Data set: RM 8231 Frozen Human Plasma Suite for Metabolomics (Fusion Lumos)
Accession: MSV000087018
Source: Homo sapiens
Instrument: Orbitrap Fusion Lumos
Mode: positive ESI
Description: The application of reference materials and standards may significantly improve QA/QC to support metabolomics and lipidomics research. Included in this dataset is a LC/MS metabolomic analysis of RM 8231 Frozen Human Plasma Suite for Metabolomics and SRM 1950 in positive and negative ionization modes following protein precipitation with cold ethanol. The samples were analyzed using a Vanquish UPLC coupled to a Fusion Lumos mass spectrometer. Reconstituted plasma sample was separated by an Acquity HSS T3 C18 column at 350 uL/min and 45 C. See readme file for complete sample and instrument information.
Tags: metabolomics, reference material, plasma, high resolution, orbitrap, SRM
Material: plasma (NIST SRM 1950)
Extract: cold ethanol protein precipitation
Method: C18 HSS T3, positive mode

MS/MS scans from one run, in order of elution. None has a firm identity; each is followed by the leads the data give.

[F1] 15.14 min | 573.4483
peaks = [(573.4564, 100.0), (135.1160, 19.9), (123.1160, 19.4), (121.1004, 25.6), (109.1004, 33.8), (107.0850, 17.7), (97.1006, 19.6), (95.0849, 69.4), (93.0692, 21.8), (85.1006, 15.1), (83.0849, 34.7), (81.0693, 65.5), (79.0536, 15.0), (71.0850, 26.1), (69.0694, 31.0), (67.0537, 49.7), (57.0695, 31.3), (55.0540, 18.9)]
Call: Low-mass fragments fit 95.0849 C7H11+, 81.0693 C6H9+, 67.0537 C5H7+. Ranked ion formulas (unconfirmed): C36H61O5+, score 0.81. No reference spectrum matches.

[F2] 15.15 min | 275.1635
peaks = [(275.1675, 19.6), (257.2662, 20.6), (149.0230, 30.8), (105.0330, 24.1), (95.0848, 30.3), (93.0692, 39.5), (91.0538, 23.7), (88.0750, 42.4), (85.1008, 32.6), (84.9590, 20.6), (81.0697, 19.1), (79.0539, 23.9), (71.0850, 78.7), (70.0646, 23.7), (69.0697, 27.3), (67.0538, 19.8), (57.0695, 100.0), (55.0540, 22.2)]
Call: Low-mass fragments fit 88.0750 C4H10NO+, 71.0850 C5H11+, 57.0695 C4H9+. Formula: undetermined. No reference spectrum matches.

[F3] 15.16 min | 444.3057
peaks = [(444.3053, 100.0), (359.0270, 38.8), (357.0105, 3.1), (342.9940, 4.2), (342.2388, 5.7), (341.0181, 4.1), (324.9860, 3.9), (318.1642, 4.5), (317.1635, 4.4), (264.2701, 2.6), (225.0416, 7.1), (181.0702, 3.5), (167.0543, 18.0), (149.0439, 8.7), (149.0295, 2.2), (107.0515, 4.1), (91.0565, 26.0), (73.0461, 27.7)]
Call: Reads as siloxane background ion. Estimated probability 0.95.

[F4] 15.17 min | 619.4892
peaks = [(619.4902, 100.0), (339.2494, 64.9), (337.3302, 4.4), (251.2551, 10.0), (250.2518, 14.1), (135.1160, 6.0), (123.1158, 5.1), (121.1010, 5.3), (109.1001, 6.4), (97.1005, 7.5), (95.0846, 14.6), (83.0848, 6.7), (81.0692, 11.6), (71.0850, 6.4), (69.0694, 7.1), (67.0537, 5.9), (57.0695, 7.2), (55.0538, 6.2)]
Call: Best ion formula, uncertain: C36H68NaO6+. Another ion of the same compound would help confirm this. Estimated probability 0.85.

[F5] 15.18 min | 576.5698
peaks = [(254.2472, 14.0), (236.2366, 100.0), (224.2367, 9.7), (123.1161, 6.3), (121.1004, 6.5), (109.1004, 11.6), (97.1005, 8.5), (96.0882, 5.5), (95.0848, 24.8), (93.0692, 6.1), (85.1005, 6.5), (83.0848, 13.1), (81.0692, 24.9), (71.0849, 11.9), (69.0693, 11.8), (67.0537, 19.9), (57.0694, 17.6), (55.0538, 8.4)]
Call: C38H74NO2+; most likely C38H75NO3 as [M+H-H2O]+. No structure assigned. Estimated probability 0.95.

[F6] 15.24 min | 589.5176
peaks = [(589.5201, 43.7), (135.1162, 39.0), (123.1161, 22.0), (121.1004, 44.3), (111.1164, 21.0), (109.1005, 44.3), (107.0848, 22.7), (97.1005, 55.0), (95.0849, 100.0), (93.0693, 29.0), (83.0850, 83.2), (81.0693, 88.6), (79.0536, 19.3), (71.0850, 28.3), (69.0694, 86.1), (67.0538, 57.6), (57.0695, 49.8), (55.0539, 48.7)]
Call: C38H69O4+; most likely C38H70O5 as [M+H-H2O]+. No structure assigned. Class: Glycerolipids. Estimated probability 0.88.

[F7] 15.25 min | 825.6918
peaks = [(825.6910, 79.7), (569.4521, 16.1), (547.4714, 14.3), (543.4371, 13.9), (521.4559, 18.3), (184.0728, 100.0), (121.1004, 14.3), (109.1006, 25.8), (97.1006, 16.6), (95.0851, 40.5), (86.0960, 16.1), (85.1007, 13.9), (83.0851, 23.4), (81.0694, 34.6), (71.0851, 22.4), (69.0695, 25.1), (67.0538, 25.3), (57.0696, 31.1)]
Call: Low-mass fragments fit 95.0851 C7H11+, 81.0694 C6H9+, 57.0696 C4H9+. Formula: undetermined. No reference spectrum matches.

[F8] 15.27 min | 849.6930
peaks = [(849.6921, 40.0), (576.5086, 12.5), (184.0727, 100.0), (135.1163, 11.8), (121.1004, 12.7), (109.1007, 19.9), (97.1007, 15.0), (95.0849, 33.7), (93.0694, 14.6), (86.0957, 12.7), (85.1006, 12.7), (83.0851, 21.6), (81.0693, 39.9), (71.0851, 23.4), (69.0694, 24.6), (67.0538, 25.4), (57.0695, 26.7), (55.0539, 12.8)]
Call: Low-mass fragments fit 95.0849 C7H11+, 81.0693 C6H9+, 57.0695 C4H9+. Formula: undetermined. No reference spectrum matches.

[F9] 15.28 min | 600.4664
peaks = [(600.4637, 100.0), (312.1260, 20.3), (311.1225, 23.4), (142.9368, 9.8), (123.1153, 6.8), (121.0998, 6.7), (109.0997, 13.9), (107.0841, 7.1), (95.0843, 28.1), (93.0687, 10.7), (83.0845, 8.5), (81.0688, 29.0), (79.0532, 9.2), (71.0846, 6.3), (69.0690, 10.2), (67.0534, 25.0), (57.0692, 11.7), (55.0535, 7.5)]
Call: Best ion formula, uncertain: C36H64NaO5+.

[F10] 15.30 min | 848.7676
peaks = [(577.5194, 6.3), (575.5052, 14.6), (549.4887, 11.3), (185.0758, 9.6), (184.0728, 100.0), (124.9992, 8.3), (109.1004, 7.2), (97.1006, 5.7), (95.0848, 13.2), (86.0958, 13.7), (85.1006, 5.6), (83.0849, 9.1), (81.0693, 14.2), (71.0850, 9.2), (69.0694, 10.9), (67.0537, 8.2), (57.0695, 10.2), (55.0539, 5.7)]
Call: Low-mass fragments fit 95.0848 C7H11+, 86.0958 C5H12N+, 81.0693 C6H9+. Formula: undetermined. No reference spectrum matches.

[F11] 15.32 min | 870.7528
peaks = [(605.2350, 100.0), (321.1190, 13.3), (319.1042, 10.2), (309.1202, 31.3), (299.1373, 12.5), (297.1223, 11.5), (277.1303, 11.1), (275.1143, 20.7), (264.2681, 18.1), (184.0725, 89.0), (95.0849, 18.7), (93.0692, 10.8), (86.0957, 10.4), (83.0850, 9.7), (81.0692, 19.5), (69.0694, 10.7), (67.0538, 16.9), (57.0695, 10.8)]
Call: Low-mass fragments fit 95.0849 C7H11+, 81.0692 C6H9+, 67.0538 C5H7+. Formula: undetermined. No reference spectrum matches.

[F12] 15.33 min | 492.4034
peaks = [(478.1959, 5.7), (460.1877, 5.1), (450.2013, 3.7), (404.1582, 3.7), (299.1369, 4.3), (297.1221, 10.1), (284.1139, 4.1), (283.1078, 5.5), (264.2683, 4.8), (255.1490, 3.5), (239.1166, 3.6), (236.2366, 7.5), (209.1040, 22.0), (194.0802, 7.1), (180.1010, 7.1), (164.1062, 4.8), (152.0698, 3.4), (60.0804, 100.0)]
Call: Best ion formula, uncertain: C30H54NO4+. Estimated probability 0.83.

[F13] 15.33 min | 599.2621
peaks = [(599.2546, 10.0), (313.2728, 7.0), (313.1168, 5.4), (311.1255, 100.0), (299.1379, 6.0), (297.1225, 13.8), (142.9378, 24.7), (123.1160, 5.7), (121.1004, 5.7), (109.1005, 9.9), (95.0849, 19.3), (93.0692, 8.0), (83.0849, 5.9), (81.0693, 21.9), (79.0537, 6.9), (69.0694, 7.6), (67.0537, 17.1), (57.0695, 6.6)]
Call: Low-mass fragments fit 95.0849 C7H11+, 81.0693 C6H9+, 67.0537 C5H7+. Ranked ion formulas (unconfirmed): C28H43N2O10S+, score 0.23. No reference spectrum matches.

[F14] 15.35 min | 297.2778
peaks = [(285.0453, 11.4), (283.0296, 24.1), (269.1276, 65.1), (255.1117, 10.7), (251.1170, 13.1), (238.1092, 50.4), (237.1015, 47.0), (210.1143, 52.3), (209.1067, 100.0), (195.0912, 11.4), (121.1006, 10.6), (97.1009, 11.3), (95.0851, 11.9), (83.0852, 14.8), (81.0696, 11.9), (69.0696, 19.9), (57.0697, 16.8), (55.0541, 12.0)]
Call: Main product ions: 83.0852 C6H11+, 69.0696 C5H9+, 57.0697 C4H9+. Composition C19H37O2+; not identified further.

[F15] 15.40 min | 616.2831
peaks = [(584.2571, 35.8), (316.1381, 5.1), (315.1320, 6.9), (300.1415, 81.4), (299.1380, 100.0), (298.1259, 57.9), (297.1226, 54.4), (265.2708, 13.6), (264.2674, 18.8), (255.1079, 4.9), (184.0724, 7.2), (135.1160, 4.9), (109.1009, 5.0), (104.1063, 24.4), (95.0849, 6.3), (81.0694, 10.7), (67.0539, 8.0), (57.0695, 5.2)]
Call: Low-mass fragments fit 104.1063 C5H14NO+, 81.0694 C6H9+, 67.0539 C5H7+. Possible markers: 104.1063 (choline). Formula: undetermined. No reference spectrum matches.

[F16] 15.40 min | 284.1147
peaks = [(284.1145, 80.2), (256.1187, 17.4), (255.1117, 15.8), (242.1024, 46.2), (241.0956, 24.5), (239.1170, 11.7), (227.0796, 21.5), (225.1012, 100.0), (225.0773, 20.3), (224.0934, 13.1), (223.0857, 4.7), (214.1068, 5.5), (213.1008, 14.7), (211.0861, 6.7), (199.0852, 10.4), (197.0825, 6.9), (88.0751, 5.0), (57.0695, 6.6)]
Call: Neutral losses: CO to 256.1187, C2H2O to 242.1024, C2H4O2 to 224.0934. Low-mass fragments fit 57.0695 C4H9+. Formula: undetermined. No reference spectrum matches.

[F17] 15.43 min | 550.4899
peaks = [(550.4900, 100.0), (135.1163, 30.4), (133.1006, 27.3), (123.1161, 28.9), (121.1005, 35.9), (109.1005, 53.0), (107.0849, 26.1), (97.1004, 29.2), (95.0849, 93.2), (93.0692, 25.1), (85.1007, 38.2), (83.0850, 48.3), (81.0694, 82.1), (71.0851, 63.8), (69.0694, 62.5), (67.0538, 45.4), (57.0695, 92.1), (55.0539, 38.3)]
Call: Best ion formula, uncertain: C35H65O4+.

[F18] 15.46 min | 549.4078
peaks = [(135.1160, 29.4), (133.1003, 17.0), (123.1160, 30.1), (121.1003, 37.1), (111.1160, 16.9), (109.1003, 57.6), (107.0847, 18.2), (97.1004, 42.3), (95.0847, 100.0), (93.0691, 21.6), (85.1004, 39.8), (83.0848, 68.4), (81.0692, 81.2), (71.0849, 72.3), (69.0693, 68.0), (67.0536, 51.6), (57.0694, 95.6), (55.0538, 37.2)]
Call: Ranked ion formulas (unconfirmed): C40H53O+, score 0.86. Assuming C40H53O+: fragments: 95.0847 C7H11+, 81.0692 C6H9+, 57.0694 C4H9+. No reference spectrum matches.

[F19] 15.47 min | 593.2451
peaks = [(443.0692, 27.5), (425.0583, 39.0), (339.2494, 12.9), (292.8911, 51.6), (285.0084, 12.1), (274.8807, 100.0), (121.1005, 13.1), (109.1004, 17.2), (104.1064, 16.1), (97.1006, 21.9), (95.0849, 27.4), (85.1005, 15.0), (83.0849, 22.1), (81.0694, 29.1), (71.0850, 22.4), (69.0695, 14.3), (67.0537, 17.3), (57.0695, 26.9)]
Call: Low-mass fragments fit 95.0849 C7H11+, 81.0694 C6H9+, 57.0695 C4H9+. Formula: undetermined. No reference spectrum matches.

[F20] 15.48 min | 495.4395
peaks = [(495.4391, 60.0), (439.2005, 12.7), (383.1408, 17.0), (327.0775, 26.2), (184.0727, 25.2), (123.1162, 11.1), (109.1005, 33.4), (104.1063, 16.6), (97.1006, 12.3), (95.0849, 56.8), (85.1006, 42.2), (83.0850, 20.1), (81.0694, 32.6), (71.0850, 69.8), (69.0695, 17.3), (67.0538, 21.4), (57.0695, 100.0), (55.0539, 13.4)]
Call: Main product ions: 109.1005 C8H13+, 95.0849 C7H11+, 85.1006 C6H13+, 81.0694 C6H9+, 71.0850 C5H11+, 57.0695 C4H9+. Best ion formula, uncertain: C31H59O4+.

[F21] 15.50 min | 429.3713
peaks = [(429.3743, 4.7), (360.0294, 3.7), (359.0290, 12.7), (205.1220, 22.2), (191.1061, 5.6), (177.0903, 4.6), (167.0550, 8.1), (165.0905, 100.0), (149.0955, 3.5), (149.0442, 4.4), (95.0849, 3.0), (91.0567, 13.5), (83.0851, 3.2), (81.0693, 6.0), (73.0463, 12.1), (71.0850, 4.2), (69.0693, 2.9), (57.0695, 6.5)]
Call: Assigned ions: 205.1220 C13H17O2+, 165.0905 C10H13O2+, 81.0693 C6H9+, 57.0695 C4H9+. Best ion formula, uncertain: C29H49O2+. Estimated probability 0.58.
Chance of each structure: Cc1c(C)c2c(c(C)c1O)C=CC(C)(CCCC(C)CCCC(C)CCCC(C)C)O2 as [M+H]+ (14%); Cc1c(C)c2c(c(C)c1O)CCC(C)(CCCC(C)CCCC(C)CCCC(C)(C)O)O2 as [M+H-H2O]+ (9%); not listed (77%)

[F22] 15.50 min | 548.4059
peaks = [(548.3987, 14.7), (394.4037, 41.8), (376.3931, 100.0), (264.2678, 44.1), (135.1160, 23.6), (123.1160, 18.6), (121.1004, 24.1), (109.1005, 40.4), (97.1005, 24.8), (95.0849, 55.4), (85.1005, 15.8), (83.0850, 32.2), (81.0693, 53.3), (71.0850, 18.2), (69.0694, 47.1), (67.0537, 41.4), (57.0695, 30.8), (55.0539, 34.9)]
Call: Composition C29H59NO6P+; not identified further. Class: Glycerophospholipids. A better scan would help confirm this. Estimated probability 0.97.

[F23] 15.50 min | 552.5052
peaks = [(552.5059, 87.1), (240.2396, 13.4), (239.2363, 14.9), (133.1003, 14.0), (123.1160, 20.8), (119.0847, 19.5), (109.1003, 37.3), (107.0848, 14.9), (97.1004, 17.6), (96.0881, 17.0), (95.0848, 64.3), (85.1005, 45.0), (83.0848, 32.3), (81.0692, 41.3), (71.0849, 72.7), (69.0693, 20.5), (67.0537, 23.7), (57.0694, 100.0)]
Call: Low-mass fragments fit 95.0848 C7H11+, 71.0849 C5H11+, 57.0694 C4H9+. Formula: undetermined. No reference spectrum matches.

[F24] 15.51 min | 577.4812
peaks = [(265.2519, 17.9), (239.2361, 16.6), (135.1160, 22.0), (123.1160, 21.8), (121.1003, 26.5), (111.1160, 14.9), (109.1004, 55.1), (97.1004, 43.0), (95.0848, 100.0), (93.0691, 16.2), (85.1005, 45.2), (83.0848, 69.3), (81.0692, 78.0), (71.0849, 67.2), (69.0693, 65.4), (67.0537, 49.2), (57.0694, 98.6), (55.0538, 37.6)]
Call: Peaks explained: 95.0848 C7H11+, 81.0692 C6H9+, 57.0694 C4H9+. Best ion formula, uncertain: C36H65O5+.

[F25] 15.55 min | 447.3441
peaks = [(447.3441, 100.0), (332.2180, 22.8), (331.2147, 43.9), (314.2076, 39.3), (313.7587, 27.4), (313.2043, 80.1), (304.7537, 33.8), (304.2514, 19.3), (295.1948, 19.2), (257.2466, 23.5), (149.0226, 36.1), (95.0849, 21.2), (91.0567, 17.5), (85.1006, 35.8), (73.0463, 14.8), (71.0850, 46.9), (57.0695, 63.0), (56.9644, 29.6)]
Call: Low-mass fragments fit 85.1006 C6H13+, 71.0850 C5H11+, 57.0695 C4H9+. Formula: undetermined. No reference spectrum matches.
